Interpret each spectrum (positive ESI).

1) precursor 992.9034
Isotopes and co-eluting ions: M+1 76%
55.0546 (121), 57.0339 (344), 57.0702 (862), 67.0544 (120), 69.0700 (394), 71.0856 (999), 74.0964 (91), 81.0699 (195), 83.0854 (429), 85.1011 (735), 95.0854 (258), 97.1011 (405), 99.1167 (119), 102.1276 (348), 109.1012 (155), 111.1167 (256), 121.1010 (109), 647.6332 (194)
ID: Low-mass fragments fit 121.1010 C9H13+, 111.1167 C8H15+, 109.1012 C8H13+, 102.1276 C6H16N+, 99.1167 C7H15+, 97.1011 C7H13+, 95.0854 C7H11+, 85.1011 C6H13+, 83.0854 C6H11+, 81.0699 C6H9+, 74.0964 C4H12N+, 71.0856 C5H11+, 69.0700 C5H9+, 67.0544 C5H7+, 57.0702 C4H9+, 57.0339 C3H5O+, 55.0546 C4H7+. RT 1532 s. Energy setting: 27.5.

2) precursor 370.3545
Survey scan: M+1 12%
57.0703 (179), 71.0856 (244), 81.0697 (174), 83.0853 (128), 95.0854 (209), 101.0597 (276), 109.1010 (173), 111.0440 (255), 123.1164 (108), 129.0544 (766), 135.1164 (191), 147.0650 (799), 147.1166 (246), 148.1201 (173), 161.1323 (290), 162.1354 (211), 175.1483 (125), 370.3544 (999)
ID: Ion formula C27H45+; adduct and structure open. What was isolated is the M+1 isotope of that ion. RT 1532 s. Energy setting: 27.5.

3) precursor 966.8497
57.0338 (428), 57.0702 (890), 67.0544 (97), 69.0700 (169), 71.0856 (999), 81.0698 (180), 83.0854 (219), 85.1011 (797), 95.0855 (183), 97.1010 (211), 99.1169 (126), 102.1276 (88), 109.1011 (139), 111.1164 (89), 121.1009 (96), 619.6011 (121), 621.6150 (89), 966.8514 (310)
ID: Low-mass fragments fit 121.1009 C9H13+, 111.1164 C8H15+, 109.1011 C8H13+, 102.1276 C6H16N+, 99.1169 C7H15+, 97.1010 C7H13+, 95.0855 C7H11+, 85.1011 C6H13+, 83.0854 C6H11+, 81.0698 C6H9+, 71.0856 C5H11+, 69.0700 C5H9+, 67.0544 C5H7+, 57.0702 C4H9+, 57.0338 C3H5O+. The spectrum may be mixed. RT 1532 s. Energy setting: 27.5.

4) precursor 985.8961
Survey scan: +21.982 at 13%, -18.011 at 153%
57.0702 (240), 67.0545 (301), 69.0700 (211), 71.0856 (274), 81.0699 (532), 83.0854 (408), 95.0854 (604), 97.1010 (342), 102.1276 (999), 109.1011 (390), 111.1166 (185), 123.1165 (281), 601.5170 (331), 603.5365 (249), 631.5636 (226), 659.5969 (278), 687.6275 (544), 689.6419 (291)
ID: Ion formula C63H118NO6+; adduct and structure open. What was isolated is the M+1 isotope of that ion. (p = 0.94). RT 1534 s. Energy setting: 27.5.

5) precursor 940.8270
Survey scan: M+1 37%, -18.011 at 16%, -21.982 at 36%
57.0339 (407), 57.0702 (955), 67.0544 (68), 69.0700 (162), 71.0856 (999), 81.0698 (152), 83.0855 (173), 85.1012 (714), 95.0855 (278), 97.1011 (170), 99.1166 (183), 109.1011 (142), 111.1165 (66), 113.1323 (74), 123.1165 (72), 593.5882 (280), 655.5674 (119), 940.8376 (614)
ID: Low-mass fragments fit 123.1165 C9H15+, 113.1323 C8H17+, 111.1165 C8H15+, 109.1011 C8H13+, 99.1166 C7H15+, 97.1011 C7H13+, 95.0855 C7H11+, 85.1012 C6H13+, 83.0855 C6H11+, 81.0698 C6H9+, 71.0856 C5H11+, 69.0700 C5H9+, 67.0544 C5H7+, 57.0702 C4H9+, 57.0339 C3H5O+. RT 1534 s. Energy setting: 27.5.

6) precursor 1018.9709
57.0702 (78, C4H9+), 69.0700 (65, C5H9+), 71.0855 (57, C5H11+), 81.0698 (42, C6H9+), 83.0854 (80, C6H11+), 85.1012 (45, C6H13+), 97.1011 (83, C7H13+), 102.1276 (999), 111.1168 (50, C8H15+)
ID: Best ion formula, uncertain: C65H128NO6+. (p = 0.88) The spectrum may be mixed. RT 1534 s. Energy setting: 27.5.

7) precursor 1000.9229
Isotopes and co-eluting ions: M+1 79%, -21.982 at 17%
67.0543 (319, C5H7+), 69.0700 (456, C5H9+), 81.0698 (645, C6H9+), 83.0854 (599, C6H11+), 88.1120 (475), 95.0854 (641, C7H11+), 97.1010 (546, C7H13+), 102.1276 (999), 109.1011 (434, C8H13+), 123.1170 (264, C9H15+), 135.1163 (306, C10H15+), 265.2522 (257, C18H33O+), 603.5298 (249), 631.5669 (270, C41H75O4+), 645.5772 (247), 659.6015 (313), 673.6100 (568, C44H81O4+), 701.6430 (910, C46H85O4+)
ID: Best ion formula, uncertain: C64H122NO6+. (p = 0.53). RT 1535 s. Energy setting: 27.5.

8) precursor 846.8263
57.0702 (642, C4H9+), 67.0544 (351, C5H7+), 69.0700 (771, C5H9+), 71.0855 (683, C5H11+), 81.0698 (875, C6H9+), 83.0854 (999, C6H11+), 85.1011 (395, C6H13+), 95.0854 (939, C7H11+), 97.1011 (873, C7H13+), 109.1011 (639, C8H13+), 111.1168 (619, C8H15+), 121.1010 (347, C9H13+), 123.1167 (438, C9H15+), 135.1167 (392, C10H15+), 547.4703 (598), 549.4871 (721, C35H65O4+), 573.4850 (585), 575.5024 (984)
ID: Best ion formula, uncertain: C55H108NO4+. This ion alone may not settle the call. (p = 0.56) The spectrum may be mixed. RT 1535 s. Energy setting: 27.5.

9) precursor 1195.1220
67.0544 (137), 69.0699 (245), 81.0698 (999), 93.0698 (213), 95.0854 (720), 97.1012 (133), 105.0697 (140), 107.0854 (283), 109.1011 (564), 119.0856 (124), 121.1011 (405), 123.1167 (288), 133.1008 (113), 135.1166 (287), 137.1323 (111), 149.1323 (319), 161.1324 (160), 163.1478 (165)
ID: Low-mass fragments fit 163.1478 C12H19+, 161.1324 C12H17+, 149.1323 C11H17+, 137.1323 C10H17+, 135.1166 C10H15+, 133.1008 C10H13+, 123.1167 C9H15+, 121.1011 C9H13+, 119.0856 C9H11+, 109.1011 C8H13+, 107.0854 C8H11+, 105.0697 C8H9+, 97.1012 C7H13+, 95.0854 C7H11+, 93.0698 C7H9+, 81.0698 C6H9+, 69.0699 C5H9+, 67.0544 C5H7+. RT 1537 s. Energy setting: 27.5.

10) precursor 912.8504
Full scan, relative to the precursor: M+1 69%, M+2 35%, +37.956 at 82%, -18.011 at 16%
57.0702 (193, C4H9+), 69.0699 (401, C5H9+), 71.0856 (214, C5H11+), 81.0698 (999, C6H9+), 83.0854 (295, C6H11+), 93.0698 (192, C7H9+), 95.0854 (709, C7H11+), 97.1010 (234, C7H13+), 107.0855 (344, C8H11+), 109.1011 (597, C8H13+), 119.0859 (163, C9H11+), 121.1011 (402, C9H13+), 123.1166 (409, C9H15+), 135.1164 (246, C10H15+), 147.1165 (191, C11H15+), 149.1325 (321, C11H17+), 161.1326 (186, C12H17+), 163.1479 (207, C12H19+)
ID: Best ion formula, uncertain: C63H110NO2+. (p = 0.58). RT 1537 s. Energy setting: 27.5.
Structure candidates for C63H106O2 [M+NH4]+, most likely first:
- CCCCCCCCC=CCCCCCCCC(=O)OCC=C(C)CCC=C(C)CCC=C(C)CCC=C(C)CCC=C(C)CCC=C(C)CCC=C(C)CCC=C(C)CCC=C(C)C 0.37
- something else 0.63

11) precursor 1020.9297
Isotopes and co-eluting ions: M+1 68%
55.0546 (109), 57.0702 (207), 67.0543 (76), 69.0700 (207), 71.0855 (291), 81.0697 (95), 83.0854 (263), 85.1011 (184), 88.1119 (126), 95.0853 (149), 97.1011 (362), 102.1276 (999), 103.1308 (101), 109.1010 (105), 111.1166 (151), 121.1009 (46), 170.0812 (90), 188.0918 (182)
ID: Low-mass fragments fit 170.0812 C8H12NO3+, 111.1166 C8H15+, 109.1010 C8H13+, 102.1276 C6H16N+, 97.1011 C7H13+, 95.0853 C7H11+, 88.1119 C5H14N+, 85.1011 C6H13+, 83.0854 C6H11+, 81.0697 C6H9+, 71.0855 C5H11+, 69.0700 C5H9+, 67.0543 C5H7+, 57.0702 C4H9+, 55.0546 C4H7+. RT 1537 s. Energy setting: 27.5.

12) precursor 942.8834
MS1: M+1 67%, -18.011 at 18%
57.0338 (439, C3H5O+), 57.0702 (789, C4H9+), 67.0544 (87, C5H7+), 69.0700 (142, C5H9+), 71.0856 (999, C5H11+), 81.0699 (152, C6H9+), 83.0855 (196, C6H11+), 85.1011 (729, C6H13+), 95.0854 (157, C7H11+), 97.1012 (200, C7H13+), 99.1168 (148, C7H15+), 109.1008 (117, C8H13+), 111.1164 (99, C8H15+), 113.1324 (102, C8H17+), 121.1011 (86, C9H13+), 123.1166 (89, C9H15+), 593.5853 (152, C39H77O3+), 603.5375 (109)
ID: Best ion formula, uncertain: C61H116NO5+. This ion alone may not settle the call. (p = 0.83). RT 1537 s. Energy setting: 27.5.

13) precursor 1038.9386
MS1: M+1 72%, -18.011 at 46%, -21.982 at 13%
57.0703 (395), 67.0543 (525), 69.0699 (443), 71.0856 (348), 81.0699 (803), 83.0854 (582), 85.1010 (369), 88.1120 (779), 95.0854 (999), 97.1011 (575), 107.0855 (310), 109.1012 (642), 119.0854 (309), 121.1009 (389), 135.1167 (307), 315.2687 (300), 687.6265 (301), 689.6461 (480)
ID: Low-mass fragments fit 135.1167 C10H15+, 121.1009 C9H13+, 119.0854 C9H11+, 109.1012 C8H13+, 107.0855 C8H11+, 97.1011 C7H13+, 95.0854 C7H11+, 88.1120 C5H14N+, 85.1010 C6H13+, 83.0854 C6H11+, 81.0699 C6H9+, 71.0856 C5H11+, 69.0699 C5H9+, 67.0543 C5H7+, 57.0703 C4H9+. RT 1537 s. Energy setting: 27.5.

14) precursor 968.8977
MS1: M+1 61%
57.0339 (374, C3H5O+), 57.0702 (890, C4H9+), 69.0700 (143, C5H9+), 71.0856 (999, C5H11+), 81.0697 (108, C6H9+), 83.0856 (185, C6H11+), 85.1011 (729, C6H13+), 88.1119 (99), 95.0853 (123, C7H11+), 97.1011 (194, C7H13+), 99.1166 (151, C7H15+), 109.1013 (115, C8H13+), 111.1167 (124, C8H15+), 113.1326 (103, C8H17+), 121.1008 (59, C9H13+), 127.1475 (56, C9H19+), 619.6018 (162, C41H79O3+), 653.5479 (57)
ID: Best ion formula, uncertain: C63H118NO5+. (p = 0.78). RT 1539 s. Energy setting: 27.5.

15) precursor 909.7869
57.0702 (514, C4H9+), 69.0700 (175, C5H9+), 71.0856 (644, C5H11+), 81.0699 (352, C6H9+), 83.0854 (360, C6H11+), 85.1011 (471, C6H13+), 95.0854 (538, C7H11+), 97.1010 (355, C7H13+), 102.1278 (208), 109.1010 (394, C8H13+), 123.1168 (263, C9H15+), 579.5341 (218, C37H71O4+), 580.5386 (232), 607.5651 (806), 608.5679 (999), 635.5964 (299), 636.6012 (414), 909.7841 (254, precursor)
ID: Best ion formula, uncertain: C57H106NaO6+. (p = 0.67) The spectrum may be mixed. RT 1540 s. Energy setting: 27.5.

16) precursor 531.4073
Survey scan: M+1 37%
57.0702 (258, C4H9+), 69.0699 (71, C5H9+), 71.0856 (252, C5H11+), 73.0284 (198, C3H5O2+), 83.0852 (51, C6H11+), 85.1011 (197, C6H13+), 97.1012 (75, C7H13+), 99.1168 (49, C7H15+), 102.1277 (65), 105.0004 (999, C3H5O2S+), 111.1169 (51, C8H15+), 123.0109 (99, C3H7O3S+)
ID: Likely CCCCCCCCCCCCOC(=O)CCSCCC(=O)OCCCCCCC(O)CCCCC or a close isomer (C30H58O5S, [M+H]+). (p = 0.87). RT 1541 s. Energy setting: 27.5.
Structure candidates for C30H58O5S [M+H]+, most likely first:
- Didodecyl 3,3'-sulphinylbispropionate, CCCCCCCCCCCCOC(=O)CC[S+]([O-])CCC(=O)OCCCCCCCCCCCC 0.30
- CCCCCCCCCCCCOC(=O)CCSCCC(=O)OCCCCCCC(O)CCCCC 0.05
- CCCCCCCCCCCCOC(=O)CCSCC(O)C(=O)OCCCCCCCCCCCC 0.04
- CC(C)CCCCCCCCCOC(=O)CC[S+]([O-])CCC(=O)OCCCCCCCCCC(C)C (in silico) 0.03
- CCCCCCCCCCCCOC(=O)CCSCCC(=O)OCCCCCCCCCCCCO (in silico) 0.03
- something else 0.55

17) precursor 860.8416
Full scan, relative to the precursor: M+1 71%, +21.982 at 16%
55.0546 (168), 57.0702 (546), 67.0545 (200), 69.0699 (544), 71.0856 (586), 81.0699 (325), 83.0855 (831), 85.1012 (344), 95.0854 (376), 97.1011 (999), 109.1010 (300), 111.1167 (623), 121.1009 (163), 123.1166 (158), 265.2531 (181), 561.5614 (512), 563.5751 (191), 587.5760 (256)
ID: Low-mass fragments fit 123.1166 C9H15+, 121.1009 C9H13+, 111.1167 C8H15+, 109.1010 C8H13+, 97.1011 C7H13+, 95.0854 C7H11+, 85.1012 C6H13+, 83.0855 C6H11+, 81.0699 C6H9+, 71.0856 C5H11+, 69.0699 C5H9+, 67.0545 C5H7+, 57.0702 C4H9+, 55.0546 C4H7+. RT 1541 s. Energy setting: 27.5.

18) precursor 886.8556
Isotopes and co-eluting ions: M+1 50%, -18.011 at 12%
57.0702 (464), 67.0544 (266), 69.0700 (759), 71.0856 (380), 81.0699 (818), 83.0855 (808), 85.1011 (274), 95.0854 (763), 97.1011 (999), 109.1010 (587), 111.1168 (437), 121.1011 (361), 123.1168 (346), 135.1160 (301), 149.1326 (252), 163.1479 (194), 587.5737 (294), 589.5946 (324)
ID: Low-mass fragments fit 163.1479 C12H19+, 149.1326 C11H17+, 123.1168 C9H15+, 121.1011 C9H13+, 111.1168 C8H15+, 109.1010 C8H13+, 97.1011 C7H13+, 95.0854 C7H11+, 85.1011 C6H13+, 83.0855 C6H11+, 81.0699 C6H9+, 71.0856 C5H11+, 69.0700 C5H9+, 67.0544 C5H7+, 57.0702 C4H9+. RT 1543 s. Energy setting: 27.5.

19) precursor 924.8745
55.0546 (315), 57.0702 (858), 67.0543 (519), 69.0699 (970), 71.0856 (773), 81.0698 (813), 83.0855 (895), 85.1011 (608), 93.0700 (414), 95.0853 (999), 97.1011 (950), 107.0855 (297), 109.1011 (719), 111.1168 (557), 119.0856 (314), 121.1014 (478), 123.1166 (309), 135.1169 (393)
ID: Best ion formula, uncertain: C58H116NO6+. The spectrum may be mixed. RT 1543 s. Energy setting: 27.5.

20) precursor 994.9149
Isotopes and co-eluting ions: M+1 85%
57.0338 (431, C3H5O+), 57.0702 (973, C4H9+), 67.0543 (181, C5H7+), 69.0699 (344, C5H9+), 71.0855 (999, C5H11+), 81.0699 (263, C6H9+), 83.0854 (346, C6H11+), 85.1011 (718, C6H13+), 88.1120 (274, C5H14N+), 95.0853 (216, C7H11+), 97.1011 (422, C7H13+), 99.1167 (147, C7H15+), 102.1275 (221, C6H16N+), 109.1012 (207, C8H13+), 111.1165 (253, C8H15+), 121.1009 (81, C9H13+), 123.1167 (143, C9H15+), 647.6342 (152, C43H83O3+)
ID: Best ion formula, uncertain: C65H120NO5+. This ion alone may not settle the call. (p = 0.79). RT 1544 s. Energy setting: 27.5.

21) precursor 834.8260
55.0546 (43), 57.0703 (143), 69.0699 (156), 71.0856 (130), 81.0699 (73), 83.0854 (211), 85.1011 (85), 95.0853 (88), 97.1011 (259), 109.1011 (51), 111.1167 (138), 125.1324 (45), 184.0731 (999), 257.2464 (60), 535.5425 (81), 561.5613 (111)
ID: Low-mass fragments fit 111.1167 C8H15+, 109.1011 C8H13+, 97.1011 C7H13+, 95.0853 C7H11+, 85.1011 C6H13+, 83.0854 C6H11+, 81.0699 C6H9+, 71.0856 C5H11+, 69.0699 C5H9+, 57.0703 C4H9+. The spectrum may be mixed. RT 1544 s. Energy setting: 27.5.

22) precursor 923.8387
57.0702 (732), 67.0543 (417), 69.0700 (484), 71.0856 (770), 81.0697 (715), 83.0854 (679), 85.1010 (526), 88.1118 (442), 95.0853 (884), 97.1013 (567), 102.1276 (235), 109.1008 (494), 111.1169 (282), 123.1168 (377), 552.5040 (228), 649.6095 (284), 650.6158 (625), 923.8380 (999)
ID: Low-mass fragments fit 123.1168 C9H15+, 111.1169 C8H15+, 109.1008 C8H13+, 102.1276 C6H16N+, 97.1013 C7H13+, 95.0853 C7H11+, 88.1118 C5H14N+, 85.1010 C6H13+, 83.0854 C6H11+, 81.0697 C6H9+, 71.0856 C5H11+, 69.0700 C5H9+, 67.0543 C5H7+, 57.0702 C4H9+. The spectrum may be mixed. RT 1544 s. Energy setting: 27.5.

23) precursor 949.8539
57.0702 (595, C4H9+), 69.0699 (380, C5H9+), 71.0856 (702, C5H11+), 81.0699 (694, C6H9+), 83.0855 (667, C6H11+), 85.1012 (490, C6H13+), 88.1120 (941), 95.0854 (999, C7H11+), 97.1011 (509, C7H13+), 109.1011 (553, C8H13+), 111.1170 (394, C8H15+), 123.1167 (386, C9H15+), 577.5207 (354), 578.5199 (392), 606.5547 (366), 649.6122 (356, C42H81O4+), 650.6129 (759), 949.8547 (433, precursor)
ID: Best ion formula, uncertain: C61H114NaO5+. The spectrum may be mixed. RT 1545 s. Energy setting: 27.5.

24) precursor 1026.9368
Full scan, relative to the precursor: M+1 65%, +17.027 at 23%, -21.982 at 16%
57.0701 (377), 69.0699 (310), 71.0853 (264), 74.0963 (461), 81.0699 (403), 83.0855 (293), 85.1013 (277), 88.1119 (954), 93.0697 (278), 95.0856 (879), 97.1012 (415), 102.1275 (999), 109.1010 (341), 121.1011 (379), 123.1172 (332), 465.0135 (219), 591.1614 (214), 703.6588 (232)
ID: Low-mass fragments fit 123.1172 C9H15+, 121.1011 C9H13+, 109.1010 C8H13+, 102.1275 C6H16N+, 97.1012 C7H13+, 95.0856 C7H11+, 93.0697 C7H9+, 88.1119 C5H14N+, 85.1013 C6H13+, 83.0855 C6H11+, 81.0699 C6H9+, 74.0963 C4H12N+, 71.0853 C5H11+, 69.0699 C5H9+, 57.0701 C4H9+. RT 1546 s. Energy setting: 27.5.

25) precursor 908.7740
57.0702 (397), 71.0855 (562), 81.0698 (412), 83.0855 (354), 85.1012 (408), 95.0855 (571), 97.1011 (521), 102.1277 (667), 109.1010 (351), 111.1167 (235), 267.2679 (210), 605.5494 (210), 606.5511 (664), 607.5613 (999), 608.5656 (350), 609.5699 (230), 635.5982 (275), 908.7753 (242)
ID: Best ion formula, uncertain: C57H104NaO6+. The spectrum may be mixed. RT 1546 s. Energy setting: 27.5.

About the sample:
Instrument: Thermo Q Exactive Orbitrap
Method: positive mode
Run type: pooled QC
Sample metadata: sample source: Heart; chromatography: Reversed phase; Imtakt Cadenza CD-C18 (150 x 2.1mm, 3um); treatment: Control Diet; genotype: WT
Dataset: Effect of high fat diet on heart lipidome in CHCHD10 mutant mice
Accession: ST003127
